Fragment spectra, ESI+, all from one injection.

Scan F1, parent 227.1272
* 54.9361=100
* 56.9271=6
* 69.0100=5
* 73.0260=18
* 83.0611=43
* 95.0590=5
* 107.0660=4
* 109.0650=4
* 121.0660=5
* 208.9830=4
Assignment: Ion formula C12H19O4+; adduct and structure open. This scan alone may not settle the call. Much of the strong signal is not assigned to this ion. Retention 16.0 min.

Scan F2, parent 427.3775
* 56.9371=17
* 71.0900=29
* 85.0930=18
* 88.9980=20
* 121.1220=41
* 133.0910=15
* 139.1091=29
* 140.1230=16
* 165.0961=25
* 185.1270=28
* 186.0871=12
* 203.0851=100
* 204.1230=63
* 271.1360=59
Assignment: Tentative composition C26H51O4+. This scan alone may not settle the call. Much of the strong signal is not assigned to this ion. Retention 15.9 min.

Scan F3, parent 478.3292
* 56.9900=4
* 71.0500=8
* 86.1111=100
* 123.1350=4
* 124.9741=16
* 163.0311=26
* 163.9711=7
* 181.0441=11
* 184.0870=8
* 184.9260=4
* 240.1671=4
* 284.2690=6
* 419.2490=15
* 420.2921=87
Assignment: Tentative composition C24H49NO6P+. This scan alone may not settle the call. Much of the strong signal is not assigned to this ion. Retention 15.9 min.

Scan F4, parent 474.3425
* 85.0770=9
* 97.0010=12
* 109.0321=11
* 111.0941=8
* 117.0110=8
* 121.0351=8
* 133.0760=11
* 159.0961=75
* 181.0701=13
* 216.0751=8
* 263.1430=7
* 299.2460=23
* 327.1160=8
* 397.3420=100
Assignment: Ion formula C25H48NO7+; adduct and structure open. This scan alone may not settle the call. Retention 15.9 min.

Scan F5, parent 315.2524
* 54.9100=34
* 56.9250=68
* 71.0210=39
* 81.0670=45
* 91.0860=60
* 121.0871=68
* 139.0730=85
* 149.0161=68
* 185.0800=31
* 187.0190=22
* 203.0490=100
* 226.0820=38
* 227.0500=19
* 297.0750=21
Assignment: Tentative composition C18H35O4+. This scan alone may not settle the call. Much of the strong signal is not assigned to this ion. Retention 15.9 min.

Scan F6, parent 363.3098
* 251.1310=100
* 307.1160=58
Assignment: Tentative composition C20H43O5+. This scan alone may not settle the call. Much of the strong signal is not assigned to this ion. Retention 15.9 min.

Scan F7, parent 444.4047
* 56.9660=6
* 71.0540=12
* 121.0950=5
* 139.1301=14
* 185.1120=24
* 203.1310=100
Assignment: Tentative composition C26H54NO4+. Retention 15.9 min.

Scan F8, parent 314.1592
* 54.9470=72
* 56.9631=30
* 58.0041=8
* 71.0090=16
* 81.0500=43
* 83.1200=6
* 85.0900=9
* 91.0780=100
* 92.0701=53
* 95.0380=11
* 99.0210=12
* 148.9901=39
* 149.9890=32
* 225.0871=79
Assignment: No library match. No confident formula. Retention 15.9 min.

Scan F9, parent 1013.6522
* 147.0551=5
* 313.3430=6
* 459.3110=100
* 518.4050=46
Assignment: Ion formula C48H100N2NaO14P2+; adduct and structure open. This scan alone may not settle the call. Retention 15.9 min.
Peak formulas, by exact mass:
518.4050 C28H56NO7+

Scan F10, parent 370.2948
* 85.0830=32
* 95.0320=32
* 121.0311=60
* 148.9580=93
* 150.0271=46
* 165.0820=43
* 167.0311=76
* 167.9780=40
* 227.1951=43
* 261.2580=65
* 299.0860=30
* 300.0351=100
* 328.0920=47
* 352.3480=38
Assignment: Tentative composition C21H40NO4+. Much of the strong signal is not assigned to this ion. Retention 15.9 min.

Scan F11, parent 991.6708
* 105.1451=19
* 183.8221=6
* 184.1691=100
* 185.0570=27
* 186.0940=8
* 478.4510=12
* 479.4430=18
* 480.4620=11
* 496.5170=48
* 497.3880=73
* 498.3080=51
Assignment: Ion formula C48H101N2O14P2+; adduct and structure open. This scan alone may not settle the call. Retention 15.9 min.
Peak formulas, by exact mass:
498.3080 C23H50NO6P2+
479.4430 C31H59O3+
185.0570 C5H14O5P+
184.1691 C11H22NO+

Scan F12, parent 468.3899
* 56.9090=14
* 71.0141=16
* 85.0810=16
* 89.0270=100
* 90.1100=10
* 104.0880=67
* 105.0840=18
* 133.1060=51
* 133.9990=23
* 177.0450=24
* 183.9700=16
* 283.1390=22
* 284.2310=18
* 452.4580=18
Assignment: Tentative composition C24H54NO7+. This scan alone may not settle the call. Much of the strong signal is not assigned to this ion. Retention 15.9 min.

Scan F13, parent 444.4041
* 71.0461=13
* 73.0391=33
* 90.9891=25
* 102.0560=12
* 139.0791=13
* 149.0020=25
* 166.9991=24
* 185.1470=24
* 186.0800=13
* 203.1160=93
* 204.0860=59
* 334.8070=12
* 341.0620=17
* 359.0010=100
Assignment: Tentative composition C26H54NO4+. Much of the strong signal is not assigned to this ion. Retention 15.9 min.

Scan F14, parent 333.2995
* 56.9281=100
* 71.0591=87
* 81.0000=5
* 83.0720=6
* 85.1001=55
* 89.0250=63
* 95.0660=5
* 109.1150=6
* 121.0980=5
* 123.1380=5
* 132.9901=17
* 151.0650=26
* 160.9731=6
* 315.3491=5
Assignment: Ion formula C19H41O4+; adduct and structure open. This scan alone may not settle the call. Much of the strong signal is not assigned to this ion. Retention 15.9 min.

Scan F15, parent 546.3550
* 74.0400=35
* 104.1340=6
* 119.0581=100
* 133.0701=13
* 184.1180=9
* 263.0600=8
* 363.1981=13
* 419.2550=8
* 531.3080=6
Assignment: A weak lead: LPC 20:3, C28H52NO7P, [M+H]+. This scan alone may not settle the call. Retention 15.9 min.
Peak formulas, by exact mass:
419.2550 C21H40O6P+

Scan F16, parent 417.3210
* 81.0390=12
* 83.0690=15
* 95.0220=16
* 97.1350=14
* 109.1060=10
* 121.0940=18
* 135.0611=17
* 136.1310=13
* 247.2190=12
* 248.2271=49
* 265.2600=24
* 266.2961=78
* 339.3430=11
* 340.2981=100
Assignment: Ion formula C23H45O6+; adduct and structure open. This scan alone may not settle the call. Retention 15.9 min.

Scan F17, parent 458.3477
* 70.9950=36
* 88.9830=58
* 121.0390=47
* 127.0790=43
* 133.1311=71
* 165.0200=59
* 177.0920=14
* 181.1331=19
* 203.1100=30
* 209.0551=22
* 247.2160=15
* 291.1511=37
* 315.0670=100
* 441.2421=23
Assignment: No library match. No confident formula. Retention 15.9 min.

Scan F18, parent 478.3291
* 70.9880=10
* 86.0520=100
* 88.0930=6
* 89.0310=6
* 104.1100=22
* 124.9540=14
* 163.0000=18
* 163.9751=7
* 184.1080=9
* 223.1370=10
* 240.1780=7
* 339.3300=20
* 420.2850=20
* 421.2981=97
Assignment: Ion formula C24H49NO6P+; adduct and structure open. This scan alone may not settle the call. Much of the strong signal is not assigned to this ion. Retention 16.0 min.

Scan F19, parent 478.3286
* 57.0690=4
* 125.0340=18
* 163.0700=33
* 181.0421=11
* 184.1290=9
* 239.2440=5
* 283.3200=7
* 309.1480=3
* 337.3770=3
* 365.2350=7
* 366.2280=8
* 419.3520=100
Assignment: Tentative composition C24H49NO6P+. This scan alone may not settle the call. Retention 15.9 min.

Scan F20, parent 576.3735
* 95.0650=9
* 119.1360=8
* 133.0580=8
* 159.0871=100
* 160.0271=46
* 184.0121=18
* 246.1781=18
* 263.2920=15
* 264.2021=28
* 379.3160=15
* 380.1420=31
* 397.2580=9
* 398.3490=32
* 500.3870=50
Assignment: Ion formula C29H54NO10+; adduct and structure open. This scan alone may not settle the call. Much of the strong signal is not assigned to this ion. Retention 15.9 min.

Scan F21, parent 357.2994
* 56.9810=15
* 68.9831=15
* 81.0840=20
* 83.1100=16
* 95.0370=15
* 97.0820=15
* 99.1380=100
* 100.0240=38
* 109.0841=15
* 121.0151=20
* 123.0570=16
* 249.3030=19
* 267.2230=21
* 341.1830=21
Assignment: Ion formula C21H41O4+; adduct and structure open. This scan alone may not settle the call. Much of the strong signal is not assigned to this ion. Retention 15.9 min.

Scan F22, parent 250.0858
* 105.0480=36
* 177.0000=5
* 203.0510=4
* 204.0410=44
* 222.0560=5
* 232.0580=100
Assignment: Tentative composition C16H12NO2+. This scan alone may not settle the call. Much of the strong signal is not assigned to this ion. Retention 16.0 min.

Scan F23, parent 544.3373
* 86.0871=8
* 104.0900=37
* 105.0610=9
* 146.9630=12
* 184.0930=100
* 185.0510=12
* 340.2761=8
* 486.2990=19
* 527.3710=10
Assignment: Tentative composition C28H51NO7P+. This scan alone may not settle the call. Retention 15.9 min.

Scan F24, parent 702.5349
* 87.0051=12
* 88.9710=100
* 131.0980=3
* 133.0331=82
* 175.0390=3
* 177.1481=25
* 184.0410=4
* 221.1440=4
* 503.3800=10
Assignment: Ion formula C35H76NO12+; adduct and structure open. This scan alone may not settle the call. Much of the strong signal is not assigned to this ion. Retention 16.0 min.

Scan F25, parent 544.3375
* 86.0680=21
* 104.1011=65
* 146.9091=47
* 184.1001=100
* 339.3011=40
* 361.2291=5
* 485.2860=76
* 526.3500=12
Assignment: Tentative composition C28H51NO7P+. This scan alone may not settle the call. Retention 15.9 min.

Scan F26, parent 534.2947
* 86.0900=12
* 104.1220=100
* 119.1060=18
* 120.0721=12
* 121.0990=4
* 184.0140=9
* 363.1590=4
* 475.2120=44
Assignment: Ion formula C24H50KNO7P+; adduct and structure open. This scan alone may not settle the call. Much of the strong signal is not assigned to this ion. Retention 15.9 min.

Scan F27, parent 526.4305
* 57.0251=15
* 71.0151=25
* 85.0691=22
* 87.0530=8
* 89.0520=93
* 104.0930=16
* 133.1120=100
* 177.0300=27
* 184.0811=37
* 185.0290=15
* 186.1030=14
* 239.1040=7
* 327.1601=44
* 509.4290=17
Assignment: Ion formula C27H60NO8+; adduct and structure open. This scan alone may not settle the call. Much of the strong signal is not assigned to this ion. Retention 15.9 min.

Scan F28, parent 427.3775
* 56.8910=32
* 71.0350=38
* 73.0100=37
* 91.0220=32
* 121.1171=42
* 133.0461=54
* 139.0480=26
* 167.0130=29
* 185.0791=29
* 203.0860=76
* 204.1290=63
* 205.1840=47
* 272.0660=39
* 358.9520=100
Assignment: Tentative composition C26H51O4+. This scan alone may not settle the call. Much of the strong signal is not assigned to this ion. Retention 15.9 min.

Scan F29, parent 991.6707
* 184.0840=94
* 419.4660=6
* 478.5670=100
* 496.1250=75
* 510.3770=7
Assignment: Ion formula C48H101N2O14P2+; adduct and structure open. This scan alone may not settle the call. Retention 15.9 min.

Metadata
Sample origin: Homo sapiens
Acquired on: Orbitrap Eclipse
Method: MS/MS in quadrupole linear ion trap
Material: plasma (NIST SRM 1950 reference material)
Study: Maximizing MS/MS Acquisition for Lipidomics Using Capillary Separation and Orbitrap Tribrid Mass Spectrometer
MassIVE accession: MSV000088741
